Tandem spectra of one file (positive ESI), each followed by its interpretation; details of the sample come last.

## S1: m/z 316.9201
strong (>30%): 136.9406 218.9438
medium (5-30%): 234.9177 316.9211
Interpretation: Likely salt cluster ion: C4H9O8PNaK2+. (p = 0.97). Retention 0.4 min.

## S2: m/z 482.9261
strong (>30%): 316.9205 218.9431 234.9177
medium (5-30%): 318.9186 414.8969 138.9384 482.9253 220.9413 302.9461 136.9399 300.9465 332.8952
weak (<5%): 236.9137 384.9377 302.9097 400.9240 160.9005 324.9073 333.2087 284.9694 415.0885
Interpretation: Likely inorganic or metal-containing ion. (p = 0.80). Retention 0.4 min.

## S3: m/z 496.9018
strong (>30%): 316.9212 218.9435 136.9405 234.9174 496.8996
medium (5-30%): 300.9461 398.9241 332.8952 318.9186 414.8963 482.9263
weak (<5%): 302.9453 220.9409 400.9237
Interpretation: Likely inorganic or metal-containing ion. (p = 0.80). Retention 0.4 min.

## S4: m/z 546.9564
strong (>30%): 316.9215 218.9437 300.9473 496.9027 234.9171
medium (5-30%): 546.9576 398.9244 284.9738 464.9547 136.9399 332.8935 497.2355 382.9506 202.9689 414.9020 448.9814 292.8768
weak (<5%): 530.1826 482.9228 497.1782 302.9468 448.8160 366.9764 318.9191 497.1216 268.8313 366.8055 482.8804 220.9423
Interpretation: Likely inorganic or metal-containing ion. (p = 0.80). Retention 0.4 min.

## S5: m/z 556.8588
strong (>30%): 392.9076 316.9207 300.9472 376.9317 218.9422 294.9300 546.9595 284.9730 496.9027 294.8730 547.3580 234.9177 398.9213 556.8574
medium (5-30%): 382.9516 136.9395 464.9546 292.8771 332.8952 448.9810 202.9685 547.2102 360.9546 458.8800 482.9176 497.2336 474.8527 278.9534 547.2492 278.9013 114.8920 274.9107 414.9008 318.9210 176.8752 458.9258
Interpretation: Likely inorganic or metal-containing ion. (p = 0.65). Retention 0.4 min.

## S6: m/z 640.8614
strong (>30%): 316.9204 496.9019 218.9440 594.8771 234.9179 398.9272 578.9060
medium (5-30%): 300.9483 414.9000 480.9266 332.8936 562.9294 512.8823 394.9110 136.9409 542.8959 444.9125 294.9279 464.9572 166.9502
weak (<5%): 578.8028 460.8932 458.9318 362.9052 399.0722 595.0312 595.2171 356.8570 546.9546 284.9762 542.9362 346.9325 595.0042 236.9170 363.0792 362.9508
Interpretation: Likely inorganic or metal-containing ion. (p = 0.65). Retention 0.4 min.

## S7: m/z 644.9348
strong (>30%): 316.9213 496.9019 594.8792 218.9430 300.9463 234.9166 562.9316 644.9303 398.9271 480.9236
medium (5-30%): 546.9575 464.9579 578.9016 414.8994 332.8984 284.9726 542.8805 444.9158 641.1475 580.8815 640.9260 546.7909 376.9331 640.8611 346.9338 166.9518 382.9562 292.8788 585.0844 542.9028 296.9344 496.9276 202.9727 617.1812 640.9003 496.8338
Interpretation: Likely inorganic or metal-containing ion. (p = 0.80). Retention 0.5 min.

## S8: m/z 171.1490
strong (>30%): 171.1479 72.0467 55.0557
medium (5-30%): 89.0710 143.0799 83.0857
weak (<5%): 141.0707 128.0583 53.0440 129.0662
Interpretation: Small ions: 89.0710 C3H9N2O+, 83.0857 C6H11+. Formula: undetermined. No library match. Retention 0.5 min.

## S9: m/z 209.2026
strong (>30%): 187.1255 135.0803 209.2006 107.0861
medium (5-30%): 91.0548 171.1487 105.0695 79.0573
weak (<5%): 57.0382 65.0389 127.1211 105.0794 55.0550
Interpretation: Small ions: 107.0861 C8H11+. Formula: undetermined. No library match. Retention 0.5 min.

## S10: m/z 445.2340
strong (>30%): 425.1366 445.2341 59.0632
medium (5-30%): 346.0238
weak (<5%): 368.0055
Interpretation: Composition C24H33N2O6+; not identified further. Another ion of the same compound would help confirm this. Much of the strong signal is not assigned to this ion. Retention 0.5 min.

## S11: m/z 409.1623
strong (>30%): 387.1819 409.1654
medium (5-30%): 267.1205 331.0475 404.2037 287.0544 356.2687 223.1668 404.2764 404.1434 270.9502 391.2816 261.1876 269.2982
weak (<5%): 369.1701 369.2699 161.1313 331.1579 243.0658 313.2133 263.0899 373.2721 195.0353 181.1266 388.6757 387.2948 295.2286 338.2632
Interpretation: Composition C22H26NaO6+; not identified further. Another ion of the same compound would help confirm this. Much of the strong signal is not assigned to this ion. Retention 0.6 min.

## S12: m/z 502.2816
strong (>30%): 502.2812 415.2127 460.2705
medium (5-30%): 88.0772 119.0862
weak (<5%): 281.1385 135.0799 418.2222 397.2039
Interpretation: Mass differences fit C2H2O to 460.2705. Small ions: 119.0862 C9H11+. Formula: undetermined. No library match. Retention 0.6 min.

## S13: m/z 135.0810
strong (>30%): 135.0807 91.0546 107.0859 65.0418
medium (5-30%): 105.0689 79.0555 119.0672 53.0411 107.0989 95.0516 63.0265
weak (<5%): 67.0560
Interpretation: Ion formula probably C9H11O+. The call may need more than this one scan. (p = 0.82). Retention 0.6 min.
Fragment ions: 135.0807 C9H11O+ precursor | 107.0859 C8H11+ | 91.0546 C7H7+ | 79.0555 C6H7+
Ranked candidates for C9H10O [M+H]+: 7% 3,4-Dimethylbenzaldehyde, Cc1ccc(C=O)cc1C | 7% 2,4-Dimethylbenzaldehyde, Cc1ccc(C=O)c(C)c1 | 86% none of these

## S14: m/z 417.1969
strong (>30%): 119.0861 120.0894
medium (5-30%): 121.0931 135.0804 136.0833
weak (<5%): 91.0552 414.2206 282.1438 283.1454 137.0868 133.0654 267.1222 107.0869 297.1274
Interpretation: Small ions: 119.0861 C9H11+. Candidate ion formulas, none certain: C21H29N4O3S+ 0.10. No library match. Retention 0.6 min.

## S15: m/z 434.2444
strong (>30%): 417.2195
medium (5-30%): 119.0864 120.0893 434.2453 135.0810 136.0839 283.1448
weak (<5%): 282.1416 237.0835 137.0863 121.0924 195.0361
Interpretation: Mass differences fit NH3 to 417.2195. Small ions: 135.0810 C9H11O+, 119.0864 C9H11+. Formula: undetermined. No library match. Retention 0.6 min.

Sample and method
Organism: Mus musculus
Material: plasma
Time: 10.4 months of age
Method: QTOF positive mode
Treatment: control diet (maternal)
Dataset: Metabolomics Workbench ST000779 - GNPS - Lipidomics pilot project for mice exposure to bisphenol A and high fat diets
Tags: Metabolomics Workbench, ST000779, MS analysis
Repository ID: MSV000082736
